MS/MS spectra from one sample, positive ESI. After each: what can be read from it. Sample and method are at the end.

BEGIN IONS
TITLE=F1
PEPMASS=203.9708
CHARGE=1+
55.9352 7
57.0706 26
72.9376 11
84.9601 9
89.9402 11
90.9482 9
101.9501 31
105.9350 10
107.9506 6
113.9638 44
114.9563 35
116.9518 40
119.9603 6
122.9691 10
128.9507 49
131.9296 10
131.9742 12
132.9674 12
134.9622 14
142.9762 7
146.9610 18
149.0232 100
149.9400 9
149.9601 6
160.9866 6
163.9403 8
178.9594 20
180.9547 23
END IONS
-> Likely inorganic or metal-containing ion. Estimated probability 0.80. Eluted at 5.5 min.

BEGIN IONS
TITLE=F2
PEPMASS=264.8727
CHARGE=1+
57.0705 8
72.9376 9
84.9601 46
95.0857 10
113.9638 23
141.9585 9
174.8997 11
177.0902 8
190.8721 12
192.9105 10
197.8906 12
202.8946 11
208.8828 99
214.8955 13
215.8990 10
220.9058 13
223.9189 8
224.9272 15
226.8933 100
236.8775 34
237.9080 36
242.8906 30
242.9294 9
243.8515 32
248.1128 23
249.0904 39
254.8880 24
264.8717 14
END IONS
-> Likely inorganic or metal-containing ion. Estimated probability 0.65. Eluted at 5.5 min.

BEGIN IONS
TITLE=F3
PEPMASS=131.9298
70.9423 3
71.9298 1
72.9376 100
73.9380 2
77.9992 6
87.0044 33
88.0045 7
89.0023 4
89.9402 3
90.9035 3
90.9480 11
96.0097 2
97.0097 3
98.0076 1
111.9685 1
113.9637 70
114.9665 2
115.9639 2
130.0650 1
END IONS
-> Likely inorganic or metal-containing ion. Estimated probability 0.80. Eluted at 5.5 min.

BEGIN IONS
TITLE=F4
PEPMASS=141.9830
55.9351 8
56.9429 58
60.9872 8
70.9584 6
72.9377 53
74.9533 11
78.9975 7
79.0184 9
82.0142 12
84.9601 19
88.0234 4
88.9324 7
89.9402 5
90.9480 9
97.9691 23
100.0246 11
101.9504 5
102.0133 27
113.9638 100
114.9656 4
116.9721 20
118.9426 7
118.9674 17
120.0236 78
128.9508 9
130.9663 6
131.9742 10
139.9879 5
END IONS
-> Likely inorganic or metal-containing ion. Estimated probability 0.80. Eluted at 5.5 min.

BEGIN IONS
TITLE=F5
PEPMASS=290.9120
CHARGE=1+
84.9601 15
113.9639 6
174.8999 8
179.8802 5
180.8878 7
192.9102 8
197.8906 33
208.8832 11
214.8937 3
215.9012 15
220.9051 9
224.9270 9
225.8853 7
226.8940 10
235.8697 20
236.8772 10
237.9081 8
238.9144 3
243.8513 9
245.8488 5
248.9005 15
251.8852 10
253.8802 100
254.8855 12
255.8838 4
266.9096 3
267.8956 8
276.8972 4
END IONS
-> Likely inorganic or metal-containing ion. Estimated probability 0.80. Eluted at 5.5 min.

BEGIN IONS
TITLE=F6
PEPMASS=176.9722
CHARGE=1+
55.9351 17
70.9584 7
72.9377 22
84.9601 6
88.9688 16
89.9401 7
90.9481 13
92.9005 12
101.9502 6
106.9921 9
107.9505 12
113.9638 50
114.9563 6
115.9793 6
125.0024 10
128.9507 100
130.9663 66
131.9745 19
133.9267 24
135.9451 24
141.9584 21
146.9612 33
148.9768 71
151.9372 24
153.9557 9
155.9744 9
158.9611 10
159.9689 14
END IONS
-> Likely inorganic or metal-containing ion. Estimated probability 0.80. Eluted at 5.5 min.

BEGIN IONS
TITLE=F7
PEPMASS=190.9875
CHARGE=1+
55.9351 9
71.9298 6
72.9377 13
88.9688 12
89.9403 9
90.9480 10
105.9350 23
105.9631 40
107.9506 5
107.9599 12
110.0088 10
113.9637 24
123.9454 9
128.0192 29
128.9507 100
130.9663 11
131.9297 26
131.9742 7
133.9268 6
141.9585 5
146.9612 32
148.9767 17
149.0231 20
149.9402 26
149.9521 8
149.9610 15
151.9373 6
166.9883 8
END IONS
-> Likely inorganic or metal-containing ion. Estimated probability 0.80. Eluted at 5.5 min.

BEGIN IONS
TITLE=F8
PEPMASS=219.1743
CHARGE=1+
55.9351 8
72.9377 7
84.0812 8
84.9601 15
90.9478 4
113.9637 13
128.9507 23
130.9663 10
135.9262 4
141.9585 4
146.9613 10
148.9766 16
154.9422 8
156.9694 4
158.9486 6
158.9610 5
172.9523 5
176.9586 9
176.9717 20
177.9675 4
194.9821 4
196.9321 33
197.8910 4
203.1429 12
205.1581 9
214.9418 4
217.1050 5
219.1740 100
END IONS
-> No confident formula. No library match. Eluted at 5.6 min.

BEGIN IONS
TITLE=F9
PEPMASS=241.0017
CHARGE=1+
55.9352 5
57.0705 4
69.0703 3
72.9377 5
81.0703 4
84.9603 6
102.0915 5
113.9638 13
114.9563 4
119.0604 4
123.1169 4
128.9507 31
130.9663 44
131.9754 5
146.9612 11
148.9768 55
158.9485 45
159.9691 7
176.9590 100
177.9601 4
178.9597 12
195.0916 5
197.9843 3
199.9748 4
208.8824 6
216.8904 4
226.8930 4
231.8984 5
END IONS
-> Likely inorganic or metal-containing ion. Estimated probability 0.80. Eluted at 5.6 min.

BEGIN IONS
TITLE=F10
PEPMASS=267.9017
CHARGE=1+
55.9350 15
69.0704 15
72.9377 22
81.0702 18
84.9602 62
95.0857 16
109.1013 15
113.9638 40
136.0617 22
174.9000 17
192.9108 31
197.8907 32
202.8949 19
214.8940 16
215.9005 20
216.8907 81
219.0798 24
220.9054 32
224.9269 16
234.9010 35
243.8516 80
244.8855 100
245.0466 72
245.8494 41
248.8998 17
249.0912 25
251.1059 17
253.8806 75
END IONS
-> Likely inorganic or metal-containing ion. Estimated probability 0.80. Eluted at 5.4 min.

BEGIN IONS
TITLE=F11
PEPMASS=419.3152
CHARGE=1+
57.0706 44 C4H9+
71.0861 100 C5H11+
84.0443 6
84.9603 13
85.1016 44 C6H13+
149.0231 60 C8H5O3+
195.0464 6
199.9611 5
212.8265 5
248.9005 20
264.8724 8
266.9581 14
308.8075 10
312.8212 7
325.8078 9
337.1817 8
357.2100 9
359.1351 6
374.3802 6
END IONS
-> Tentative composition C26H43O4+. This spectrum alone may not be enough to confirm it. Estimated probability 0.79. Eluted at 5.4 min.

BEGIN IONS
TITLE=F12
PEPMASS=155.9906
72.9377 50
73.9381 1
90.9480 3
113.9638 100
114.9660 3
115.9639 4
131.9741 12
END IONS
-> Likely inorganic or metal-containing ion. Estimated probability 0.80. Eluted at 5.6 min.

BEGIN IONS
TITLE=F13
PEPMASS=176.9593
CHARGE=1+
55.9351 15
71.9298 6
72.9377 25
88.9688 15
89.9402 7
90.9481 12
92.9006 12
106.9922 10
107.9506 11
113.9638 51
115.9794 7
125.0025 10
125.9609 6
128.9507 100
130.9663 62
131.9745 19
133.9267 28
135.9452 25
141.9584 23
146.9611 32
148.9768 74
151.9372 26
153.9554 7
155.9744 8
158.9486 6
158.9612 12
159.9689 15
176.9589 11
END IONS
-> Likely inorganic or metal-containing ion. Estimated probability 0.80. Eluted at 5.5 min.

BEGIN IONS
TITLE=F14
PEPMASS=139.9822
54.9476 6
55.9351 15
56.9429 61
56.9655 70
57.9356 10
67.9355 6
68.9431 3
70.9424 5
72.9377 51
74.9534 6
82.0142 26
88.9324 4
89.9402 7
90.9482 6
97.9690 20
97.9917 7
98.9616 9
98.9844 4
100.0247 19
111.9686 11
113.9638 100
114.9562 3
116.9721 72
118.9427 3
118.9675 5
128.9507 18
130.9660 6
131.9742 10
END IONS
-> Likely inorganic or metal-containing ion. Estimated probability 0.80. Eluted at 5.5 min.

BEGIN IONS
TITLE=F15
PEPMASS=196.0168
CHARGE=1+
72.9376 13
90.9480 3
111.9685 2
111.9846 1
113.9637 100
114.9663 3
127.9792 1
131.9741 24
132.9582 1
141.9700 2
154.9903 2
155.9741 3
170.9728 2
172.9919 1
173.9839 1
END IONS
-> Likely inorganic or metal-containing ion. Estimated probability 0.80. Eluted at 5.6 min.

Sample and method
Source: Nelumbo nucifera
Acquired on: Q Exactive
Study design: Lotus leaf (Nelumbinis Folium) was analysed by LC-MS/MS for a GNPS molecular networking workshop.
Material: leaf
Method: Q Exactive
Study: Workshop molecular network
